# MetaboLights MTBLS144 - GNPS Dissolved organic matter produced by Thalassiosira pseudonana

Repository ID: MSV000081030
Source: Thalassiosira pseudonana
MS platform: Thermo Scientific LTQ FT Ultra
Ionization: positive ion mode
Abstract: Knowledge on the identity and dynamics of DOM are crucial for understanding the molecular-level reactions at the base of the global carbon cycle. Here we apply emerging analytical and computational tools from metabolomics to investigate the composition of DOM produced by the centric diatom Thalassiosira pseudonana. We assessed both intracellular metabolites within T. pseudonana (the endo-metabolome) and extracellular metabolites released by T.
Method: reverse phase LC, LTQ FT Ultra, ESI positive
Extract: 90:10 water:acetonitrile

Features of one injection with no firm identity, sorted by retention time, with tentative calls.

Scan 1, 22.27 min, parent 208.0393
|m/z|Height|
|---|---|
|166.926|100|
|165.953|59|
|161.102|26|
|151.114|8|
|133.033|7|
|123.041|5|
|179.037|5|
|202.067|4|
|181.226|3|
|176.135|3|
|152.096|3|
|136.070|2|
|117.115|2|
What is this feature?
Reads as inorganic or metal-containing ion. A better scan would help confirm this.

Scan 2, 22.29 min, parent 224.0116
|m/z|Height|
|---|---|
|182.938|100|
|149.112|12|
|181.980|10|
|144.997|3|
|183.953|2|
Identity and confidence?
Reads as inorganic or metal-containing ion.

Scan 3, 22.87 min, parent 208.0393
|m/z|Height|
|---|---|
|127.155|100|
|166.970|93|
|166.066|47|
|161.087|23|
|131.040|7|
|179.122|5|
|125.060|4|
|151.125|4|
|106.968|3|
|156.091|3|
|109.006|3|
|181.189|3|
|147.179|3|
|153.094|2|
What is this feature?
Reads as inorganic or metal-containing ion. A better scan would help confirm this.

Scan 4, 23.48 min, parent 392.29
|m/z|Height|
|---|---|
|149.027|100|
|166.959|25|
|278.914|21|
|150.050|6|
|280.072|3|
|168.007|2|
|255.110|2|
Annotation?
Reads as siloxane background ion. A better scan would help confirm this.

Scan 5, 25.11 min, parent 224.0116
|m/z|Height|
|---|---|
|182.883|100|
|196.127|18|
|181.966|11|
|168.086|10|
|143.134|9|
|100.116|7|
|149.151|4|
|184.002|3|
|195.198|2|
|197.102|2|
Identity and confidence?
Reads as inorganic or metal-containing ion. A better scan would help confirm this.

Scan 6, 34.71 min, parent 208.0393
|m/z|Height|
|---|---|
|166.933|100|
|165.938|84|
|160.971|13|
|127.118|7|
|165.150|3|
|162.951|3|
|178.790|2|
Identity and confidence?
Reads as inorganic or metal-containing ion.
